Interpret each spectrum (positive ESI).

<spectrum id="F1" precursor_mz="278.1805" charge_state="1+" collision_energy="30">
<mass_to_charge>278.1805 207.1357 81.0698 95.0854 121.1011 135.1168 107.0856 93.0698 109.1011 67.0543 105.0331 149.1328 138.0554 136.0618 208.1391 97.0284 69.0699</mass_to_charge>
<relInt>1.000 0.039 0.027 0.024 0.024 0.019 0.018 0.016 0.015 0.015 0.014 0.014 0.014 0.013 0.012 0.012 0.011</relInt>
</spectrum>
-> Tentative composition C15H26NaO3+. What was isolated is the M+1 isotope of that ion. (p = 0.70). RT 3.6 min.

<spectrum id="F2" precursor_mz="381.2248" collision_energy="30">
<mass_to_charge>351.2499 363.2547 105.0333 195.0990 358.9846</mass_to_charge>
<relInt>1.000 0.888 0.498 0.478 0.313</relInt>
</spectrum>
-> Tentative composition C19H34NaO6+. Another ion of the same compound would help confirm this. The spectrum may be mixed. RT 3.6 min.

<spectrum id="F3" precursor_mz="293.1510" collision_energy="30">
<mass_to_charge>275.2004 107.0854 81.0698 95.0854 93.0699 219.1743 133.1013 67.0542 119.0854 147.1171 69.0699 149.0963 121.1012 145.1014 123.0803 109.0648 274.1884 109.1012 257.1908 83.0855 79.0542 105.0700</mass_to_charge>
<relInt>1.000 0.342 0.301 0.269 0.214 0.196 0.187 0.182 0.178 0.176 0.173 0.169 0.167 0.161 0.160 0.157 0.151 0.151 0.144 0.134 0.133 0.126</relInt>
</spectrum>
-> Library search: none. No formula scored well. By mass alone: 149.0963 C10H13O+, 147.1171 C11H15+, 145.1014 C11H13+, 133.1013 C10H13+, 123.0803 C8H11O+, 121.1012 C9H13+, 119.0854 C9H11+, 109.1012 C8H13+, 109.0648 C7H9O+, 107.0854 C8H11+, 105.0700 C8H9+, 95.0854 C7H11+, 93.0699 C7H9+, 83.0855 C6H11+, 81.0698 C6H9+, 79.0542 C6H7+, 69.0699 C5H9+, 67.0542 C5H7+. The spectrum may be mixed. RT 3.6 min.

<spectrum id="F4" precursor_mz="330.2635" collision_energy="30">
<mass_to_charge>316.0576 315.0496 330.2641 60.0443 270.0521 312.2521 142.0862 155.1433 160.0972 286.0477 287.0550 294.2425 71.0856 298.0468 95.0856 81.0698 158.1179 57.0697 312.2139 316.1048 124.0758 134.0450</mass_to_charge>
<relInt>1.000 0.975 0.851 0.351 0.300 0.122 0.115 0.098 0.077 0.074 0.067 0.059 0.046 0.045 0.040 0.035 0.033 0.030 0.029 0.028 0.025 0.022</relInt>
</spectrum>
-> Tentative composition C18H36NO4+. Much of the strong signal is not assigned to this ion. RT 3.6 min.

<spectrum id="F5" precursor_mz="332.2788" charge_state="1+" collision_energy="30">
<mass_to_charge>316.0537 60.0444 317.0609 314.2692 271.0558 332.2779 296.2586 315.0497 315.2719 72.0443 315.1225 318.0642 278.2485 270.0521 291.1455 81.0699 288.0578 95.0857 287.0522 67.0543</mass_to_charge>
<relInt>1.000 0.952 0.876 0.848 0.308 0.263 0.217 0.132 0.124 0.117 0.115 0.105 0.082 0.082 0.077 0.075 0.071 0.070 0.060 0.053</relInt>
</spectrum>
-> C18H38NO4+; most likely C18H37NO4 as [M+H]+. No structure assigned. The spectrum may be mixed. RT 3.6 min.

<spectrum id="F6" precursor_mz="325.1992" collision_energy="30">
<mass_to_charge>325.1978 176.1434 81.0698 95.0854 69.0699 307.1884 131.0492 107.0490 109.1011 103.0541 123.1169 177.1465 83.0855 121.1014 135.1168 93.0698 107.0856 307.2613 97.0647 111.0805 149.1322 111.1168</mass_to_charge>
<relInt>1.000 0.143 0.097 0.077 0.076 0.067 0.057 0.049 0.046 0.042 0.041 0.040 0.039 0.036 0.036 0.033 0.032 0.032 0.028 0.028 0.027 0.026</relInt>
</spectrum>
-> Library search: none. No formula scored well. Neutral losses: H2O to 307.1884. By mass alone: 149.1322 C11H17+, 135.1168 C10H15+, 123.1169 C9H15+, 121.1014 C9H13+, 111.1168 C8H15+, 111.0805 C7H11O+, 109.1011 C8H13+, 107.0856 C8H11+, 107.0490 C7H7O+, 103.0541 C8H7+, 97.0647 C6H9O+, 95.0854 C7H11+, 93.0698 C7H9+, 83.0855 C6H11+, 81.0698 C6H9+, 69.0699 C5H9+. RT 3.6 min.

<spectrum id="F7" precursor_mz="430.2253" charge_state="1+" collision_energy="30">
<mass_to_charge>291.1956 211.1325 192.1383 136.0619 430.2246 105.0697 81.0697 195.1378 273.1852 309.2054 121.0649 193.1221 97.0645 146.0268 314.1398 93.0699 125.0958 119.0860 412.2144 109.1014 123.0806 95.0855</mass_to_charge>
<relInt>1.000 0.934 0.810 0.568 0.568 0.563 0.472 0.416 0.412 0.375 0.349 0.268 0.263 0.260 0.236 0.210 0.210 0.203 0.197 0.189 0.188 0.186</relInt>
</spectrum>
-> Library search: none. Formula candidates: C21H36NO6S+ (score 0.78, explains 90%). Under C21H36NO6S+: fragments: 412.2144 C21H34NO5S+, 309.2054 C18H29O4+, 291.1956 C18H27O3+, 273.1852 C18H25O2+, 211.1325 C12H19O3+, 195.1378 C12H19O2+, 193.1221 C12H17O2+, 192.1383 C12H18NO+, 146.0268 C5H8NO2S+, 125.0958 C8H13O+, 123.0806 C8H11O+, 121.0649 C8H9O+, 119.0860 C9H11+, 109.1014 C8H13+, 105.0697 C8H9+, 97.0645 C6H9O+, 95.0855 C7H11+, 93.0699 C7H9+, 81.0697 C6H9+. Neutral losses: H2O to 412.2144. RT 3.7 min.

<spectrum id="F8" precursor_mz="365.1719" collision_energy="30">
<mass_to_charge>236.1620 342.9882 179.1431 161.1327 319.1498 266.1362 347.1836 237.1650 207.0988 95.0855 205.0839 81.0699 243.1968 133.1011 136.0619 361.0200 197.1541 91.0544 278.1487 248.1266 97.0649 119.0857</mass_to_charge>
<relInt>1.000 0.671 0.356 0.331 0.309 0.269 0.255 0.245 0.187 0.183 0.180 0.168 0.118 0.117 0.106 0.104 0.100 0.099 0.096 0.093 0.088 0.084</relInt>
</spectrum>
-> Ion formula C18H30KO5+; adduct and structure open. Another ion of the same compound would help confirm this. The spectrum may be mixed. RT 3.7 min.

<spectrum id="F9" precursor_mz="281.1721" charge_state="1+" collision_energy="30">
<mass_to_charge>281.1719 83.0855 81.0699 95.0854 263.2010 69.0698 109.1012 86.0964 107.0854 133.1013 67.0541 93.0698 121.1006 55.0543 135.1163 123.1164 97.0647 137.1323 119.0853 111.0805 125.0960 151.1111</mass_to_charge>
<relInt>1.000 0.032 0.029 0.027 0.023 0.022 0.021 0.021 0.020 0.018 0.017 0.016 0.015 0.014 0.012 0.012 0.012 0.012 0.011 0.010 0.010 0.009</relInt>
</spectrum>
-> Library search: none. No formula scored well. By mass alone: 137.1323 C10H17+, 125.0960 C8H13O+, 123.1164 C9H15+, 111.0805 C7H11O+, 109.1012 C8H13+, 97.0647 C6H9O+, 95.0854 C7H11+, 86.0964 C5H12N+, 83.0855 C6H11+, 81.0699 C6H9+, 69.0698 C5H9+, 67.0541 C5H7+, 55.0543 C4H7+. Commonly read as 86.0964 (leucine or isoleucine immonium), though other structures fit. RT 3.7 min.

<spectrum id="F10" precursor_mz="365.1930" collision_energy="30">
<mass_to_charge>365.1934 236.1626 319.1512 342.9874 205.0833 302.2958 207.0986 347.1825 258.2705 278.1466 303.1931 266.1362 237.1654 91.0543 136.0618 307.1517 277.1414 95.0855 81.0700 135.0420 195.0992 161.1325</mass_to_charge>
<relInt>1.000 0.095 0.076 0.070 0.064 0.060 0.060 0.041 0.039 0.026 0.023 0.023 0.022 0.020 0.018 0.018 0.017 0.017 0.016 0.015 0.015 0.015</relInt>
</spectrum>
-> Tentative composition C18H30NaO6+. (p = 0.56) The spectrum may be mixed. RT 3.7 min.
Annotated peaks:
  81.0700 C6H9+
  91.0543 C7H7+
  95.0855 C7H11+
  135.0420 C6H8NaO2+
  161.1325 C12H17+
  195.0992 C9H16NaO3+ (C9H14O3 lost)
  205.0833 C10H14NaO3+ (C8H16O3 lost)
  207.0986 C10H16NaO3+ (C8H14O3 lost)
  277.1414 C14H22NaO4+ (C4H8O2 lost)
  303.1931 C17H28NaO3+ (CH2O3 lost)
  307.1517 C15H24NaO5+ (C3H6O lost)
  319.1512 C16H24NaO5+ (C2H6O lost)
  347.1825 C18H28NaO5+ (H2O lost)
  365.1934 C18H30NaO6+ precursor

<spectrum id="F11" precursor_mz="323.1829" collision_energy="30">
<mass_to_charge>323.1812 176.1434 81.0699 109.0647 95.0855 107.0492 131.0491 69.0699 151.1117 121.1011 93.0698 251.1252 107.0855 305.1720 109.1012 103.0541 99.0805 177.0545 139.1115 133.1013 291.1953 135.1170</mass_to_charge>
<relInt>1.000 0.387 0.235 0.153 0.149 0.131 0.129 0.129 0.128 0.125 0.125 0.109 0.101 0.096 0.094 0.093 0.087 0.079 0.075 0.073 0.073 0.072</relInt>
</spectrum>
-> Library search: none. No formula scored well. By mass alone: 151.1117 C10H15O+, 139.1115 C9H15O+, 135.1170 C10H15+, 133.1013 C10H13+, 121.1011 C9H13+, 109.1012 C8H13+, 109.0647 C7H9O+, 107.0855 C8H11+, 107.0492 C7H7O+, 103.0541 C8H7+, 99.0805 C6H11O+, 95.0855 C7H11+, 93.0698 C7H9+, 81.0699 C6H9+, 69.0699 C5H9+. The spectrum may be mixed. RT 3.7 min.

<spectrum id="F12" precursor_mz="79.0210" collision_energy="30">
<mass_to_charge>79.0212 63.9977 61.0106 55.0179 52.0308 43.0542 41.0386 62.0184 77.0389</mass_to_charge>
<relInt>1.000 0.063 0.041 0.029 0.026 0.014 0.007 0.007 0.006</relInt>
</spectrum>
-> [M+H]+ of C2H6OS, probably Dimethyl sulfoxide, C[S+](C)[O-]. Class: Sulfoxides. (p = 0.84). RT 3.7 min.
Ranked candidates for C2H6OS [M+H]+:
  Dimethyl sulfoxide, C[S+](C)[O-] (0.84)
  2-Mercaptoethanol, OCCS (0.09)
  other (0.07)
Annotated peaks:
  61.0106 C2H5S+ (H2O lost)
  79.0212 C2H7OS+ precursor

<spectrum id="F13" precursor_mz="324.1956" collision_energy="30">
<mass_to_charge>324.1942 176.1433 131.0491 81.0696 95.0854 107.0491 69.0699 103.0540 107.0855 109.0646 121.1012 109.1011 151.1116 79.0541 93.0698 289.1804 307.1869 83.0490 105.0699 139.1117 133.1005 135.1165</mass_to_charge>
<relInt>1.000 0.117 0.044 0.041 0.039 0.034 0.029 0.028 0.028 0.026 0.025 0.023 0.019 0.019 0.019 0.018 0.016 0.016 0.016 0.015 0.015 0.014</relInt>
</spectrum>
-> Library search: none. No formula scored well. By mass alone: 151.1116 C10H15O+, 139.1117 C9H15O+, 135.1165 C10H15+, 133.1005 C10H13+, 121.1012 C9H13+, 109.1011 C8H13+, 109.0646 C7H9O+, 107.0855 C8H11+, 107.0491 C7H7O+, 105.0699 C8H9+, 103.0540 C8H7+, 95.0854 C7H11+, 93.0698 C7H9+, 83.0490 C5H7O+, 81.0696 C6H9+, 79.0541 C6H7+, 69.0699 C5H9+. RT 3.7 min.

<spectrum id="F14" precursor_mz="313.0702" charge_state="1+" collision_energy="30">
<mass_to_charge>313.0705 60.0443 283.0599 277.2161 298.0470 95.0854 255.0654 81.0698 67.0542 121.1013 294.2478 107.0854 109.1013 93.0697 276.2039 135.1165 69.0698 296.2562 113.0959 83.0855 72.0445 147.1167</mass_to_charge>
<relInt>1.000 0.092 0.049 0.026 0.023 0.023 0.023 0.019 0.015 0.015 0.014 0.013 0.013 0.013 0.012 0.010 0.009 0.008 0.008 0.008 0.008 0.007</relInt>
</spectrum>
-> C17H13O6+; most likely C17H12O6 as [M+H]+. No structure assigned. RT 3.7 min.

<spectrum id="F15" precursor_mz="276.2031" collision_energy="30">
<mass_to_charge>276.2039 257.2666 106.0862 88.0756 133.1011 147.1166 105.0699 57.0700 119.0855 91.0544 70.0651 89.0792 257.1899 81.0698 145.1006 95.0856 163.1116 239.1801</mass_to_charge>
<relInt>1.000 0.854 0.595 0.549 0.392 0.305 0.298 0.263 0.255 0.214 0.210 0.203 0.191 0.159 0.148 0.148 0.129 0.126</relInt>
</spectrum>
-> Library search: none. No formula scored well. By mass alone: 95.0856 C7H11+, 88.0756 C4H10NO+, 81.0698 C6H9+, 70.0651 C4H8N+, 57.0700 C4H9+. Commonly read as 70.0651 (proline immonium), though other structures fit. The spectrum may be mixed. RT 3.7 min.

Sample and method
Sample origin: Medicago sativa (alfalfa silage)
Acquired on: Thermo Orbitrap Exploris 120
This injection: material: alfalfa silage; treatment: no inoculation (water spray control); method: positive mode; factor: No inoculation; chromatography: Reversed phase; Phenomenex Kinetex HILIC (50 x 2.1 mm, 2.6 μm); sample source: CK Silage
Title: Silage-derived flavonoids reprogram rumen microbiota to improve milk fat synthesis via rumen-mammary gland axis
